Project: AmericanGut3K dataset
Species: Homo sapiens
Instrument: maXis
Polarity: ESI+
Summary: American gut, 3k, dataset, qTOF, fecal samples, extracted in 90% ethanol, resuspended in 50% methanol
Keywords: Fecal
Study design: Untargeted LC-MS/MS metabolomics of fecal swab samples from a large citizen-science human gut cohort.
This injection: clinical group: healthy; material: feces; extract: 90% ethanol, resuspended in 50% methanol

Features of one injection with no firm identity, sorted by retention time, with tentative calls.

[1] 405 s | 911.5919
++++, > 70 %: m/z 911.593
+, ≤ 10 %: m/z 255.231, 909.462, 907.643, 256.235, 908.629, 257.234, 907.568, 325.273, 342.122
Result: Tentative composition C62H80NaO4+. Another ion of the same compound would help confirm this.

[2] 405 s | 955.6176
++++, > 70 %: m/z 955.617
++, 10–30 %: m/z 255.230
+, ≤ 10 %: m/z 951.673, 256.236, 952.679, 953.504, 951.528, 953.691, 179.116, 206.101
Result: The ion is C46H92NaO18+. Another ion of the same compound would help confirm this.

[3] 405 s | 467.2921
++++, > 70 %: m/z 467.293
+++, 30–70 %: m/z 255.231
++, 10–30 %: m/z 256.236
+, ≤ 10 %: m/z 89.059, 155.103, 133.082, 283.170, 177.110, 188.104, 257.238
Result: Tentatively Menaquinone-4, CC(C)=CCCC(C)=CCCC(C)=CCCC(C)=CCC1=C(C)C(=O)c2ccccc2C1=O (C31H40O2, [M+Na]+). A better scan would help confirm this. (p = 0.52).
Structure candidates for C31H40O2 [M+Na]+, most likely first: Menaquinone-4, CC(C)=CCCC(C)=CCCC(C)=CCCC(C)=CCC1=C(C)C(=O)c2ccccc2C1=O: 0.52 | none of these: 0.48
Peak assignments: 155.103: C7H16NaO2+ | 255.231: C16H31O2+ | 283.170: C19H23O2+ | 467.293: C31H40NaO2+ (precursor)

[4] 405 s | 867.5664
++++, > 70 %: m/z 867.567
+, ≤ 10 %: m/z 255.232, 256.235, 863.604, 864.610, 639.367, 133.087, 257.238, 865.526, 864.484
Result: Tentative composition C42H84NaO16+. Another ion of the same compound would help confirm this.

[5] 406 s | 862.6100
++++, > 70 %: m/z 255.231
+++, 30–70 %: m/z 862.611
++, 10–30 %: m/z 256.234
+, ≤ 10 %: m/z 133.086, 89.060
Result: Likely CCCCCCCCCCCCCC(=O)OCCOCCOCCOCCOCCOCCOCCOCCOCCOCCOCCOCCOCCOCCO or a close isomer (C42H84O16, [M+NH4]+). Likely class: Fatty Acyls. (p = 0.78).
Structure candidates for C42H84O16 [M+NH4]+, most likely first: CCCCCCCCCCCCCC(=O)OCCOCCOCCOCCOCCOCCOCCOCCOCCOCCOCCOCCOCCOCCO: 0.78 | none of these: 0.22
Peak assignments: 89.060: C4H9O2+ | 133.086: C6H13O3+ | 255.231: C16H31O2+ | 862.611: C42H88NO16+ (precursor)

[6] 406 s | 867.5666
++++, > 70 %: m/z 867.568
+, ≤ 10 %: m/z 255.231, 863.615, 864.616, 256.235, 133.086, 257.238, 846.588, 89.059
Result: Tentative composition C42H84NaO16+. Another ion of the same compound would help confirm this.

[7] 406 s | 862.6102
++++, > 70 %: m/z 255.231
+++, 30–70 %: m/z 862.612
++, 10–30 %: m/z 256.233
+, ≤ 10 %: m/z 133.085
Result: Likely CCCCCCCCCCCCCC(=O)OCCOCCOCCOCCOCCOCCOCCOCCOCCOCCOCCOCCOCCOCCO or a close isomer (C42H84O16, [M+NH4]+). Likely class: Fatty Acyls. (p = 0.78).
Structure candidates for C42H84O16 [M+NH4]+, most likely first: CCCCCCCCCCCCCC(=O)OCCOCCOCCOCCOCCOCCOCCOCCOCCOCCOCCOCCOCCOCCO: 0.78 | none of these: 0.22
Peak assignments: 133.085: C6H13O3+ | 255.231: C16H31O2+ | 862.612: C42H88NO16+ (precursor)

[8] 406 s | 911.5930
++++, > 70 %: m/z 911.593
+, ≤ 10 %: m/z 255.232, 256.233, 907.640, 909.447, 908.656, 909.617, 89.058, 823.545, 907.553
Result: Tentative composition C62H80NaO4+. Another ion of the same compound would help confirm this.
